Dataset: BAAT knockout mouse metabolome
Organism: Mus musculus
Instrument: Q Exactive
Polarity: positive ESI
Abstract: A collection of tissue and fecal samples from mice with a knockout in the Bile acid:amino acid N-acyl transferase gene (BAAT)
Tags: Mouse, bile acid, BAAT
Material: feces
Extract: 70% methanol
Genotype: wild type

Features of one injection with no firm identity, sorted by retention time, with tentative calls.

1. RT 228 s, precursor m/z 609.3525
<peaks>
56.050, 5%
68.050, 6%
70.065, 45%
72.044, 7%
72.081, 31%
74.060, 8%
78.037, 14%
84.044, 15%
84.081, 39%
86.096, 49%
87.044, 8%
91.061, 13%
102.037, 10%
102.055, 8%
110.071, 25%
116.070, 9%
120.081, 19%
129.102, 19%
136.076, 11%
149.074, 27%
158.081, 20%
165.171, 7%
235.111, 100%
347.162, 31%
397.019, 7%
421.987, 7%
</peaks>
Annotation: By mass alone: 136.076 C8H10NO+, 129.102 C6H13N2O+, 120.081 C8H10N+, 116.070 C5H10NO2+, 110.071 C5H8N3+, 102.055 C4H8NO2+, 87.044 C4H7O2+, 86.096 C5H12N+, 84.081 C5H10N+, 84.044 C4H6NO+, 74.060 C3H8NO+, 72.081 C4H10N+, 72.044 C3H6NO+, 70.065 C4H8N+, 68.050 C4H6N+, 56.050 C3H6N+. Formula: undetermined. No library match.

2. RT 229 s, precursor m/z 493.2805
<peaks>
56.050, 4% C3H6N+
70.065, 35% C4H8N+
71.068, 3%
72.081, 10% C4H10N+
84.044, 3% C4H6NO+
84.081, 18% C5H10N+
86.096, 28% C5H12N+
98.096, 12% C6H12N+
100.075, 11% C5H10NO+
101.071, 3% C4H9N2O+
107.049, 4% C7H7O+
110.097, 3% C7H12N+
112.112, 8% C7H14N+
113.071, 5% C5H9N2O+
117.033, 4% C8H5O+
119.049, 27% C8H7O+
120.057, 25% C8H8O+•
120.080, 3% C8H10N+
129.102, 4% C6H13N2O+
129.138, 3% C7H17N2+
145.028, 6% C9H5O2+
146.036, 7% C9H6O2+•
155.118, 23% C8H15N2O+
163.039, 3% C9H7O3+
212.176, 4% C11H22N3O+
214.191, 3% C11H24N3O+
229.202, 4% C11H25N4O+
251.070, 11% C16H11O3+
258.145, 3% C11H20N3O4+
265.085, 29% C17H13O3+
269.081, 3% C16H13O4+
279.133, 5% C14H19N2O4+
280.138, 7%
322.143, 3% C20H20NO3+
464.254, 3% C27H34N3O4+ loss of CH3N
493.280, 100% precursor
</peaks>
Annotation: Tentative composition C28H37N4O4+.
Possible structures for C28H36N4O4 [M+H]+ (probability): O=C1C2c3cc(ccc3OC2c2ccc(O)cc2)C2CC(O)=NCCCN1CCCCNCCCN2, p=0.21; not listed, p=0.79

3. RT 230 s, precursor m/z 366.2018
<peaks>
55.054, 10% C4H7+
56.050, 11% C3H6N+
61.011, 11%
70.065, 13% C4H8N+
72.044, 15% C3H6NO+
72.081, 100% C4H10N+
74.060, 40% C3H8NO+
78.037, 19%
84.044, 6% C4H6NO+
84.081, 9% C5H10N+
86.097, 21% C5H12N+
87.044, 11% C4H7O2+
101.071, 14% C4H9N2O+
102.037, 21%
110.071, 9% C5H8N3+
110.096, 8% C7H12N+
114.037, 8%
116.070, 16% C5H10NO2+
120.081, 38% C8H10N+
128.107, 19% C7H14NO+
131.064, 12%
132.048, 15%
136.075, 7% C8H10NO+
142.086, 7% C7H12NO2+
149.074, 41%
158.081, 35% C7H12NO3+
159.084, 8%
166.086, 15% C9H12NO2+
173.128, 89% C8H17N2O2+
201.123, 51% C9H17N2O3+
235.111, 73% C17H15O+
236.114, 51%
267.134, 10% C13H19N2O4+ loss of C5H9NO
347.162, 21%
348.164, 23%
366.197, 6%
</peaks>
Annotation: Tentatively Val-Thr-Phe, CC(C)C(N)C(=O)NC(C(=O)NC(Cc1ccccc1)C(=O)O)C(C)O or a related isomer (C18H27N3O5, [M+H]+). Likely class: Polypeptides.
Possible structures for C18H27N3O5 [M+H]+ (probability): Val-Thr-Phe, CC(C)C(N)C(=O)NC(C(=O)NC(Cc1ccccc1)C(=O)O)C(C)O, p=0.56; Thr-Val-Phe, CC(C)C(NC(=O)C(N)C(C)O)C(=O)NC(Cc1ccccc1)C(=O)O, p=0.07; not listed, p=0.37
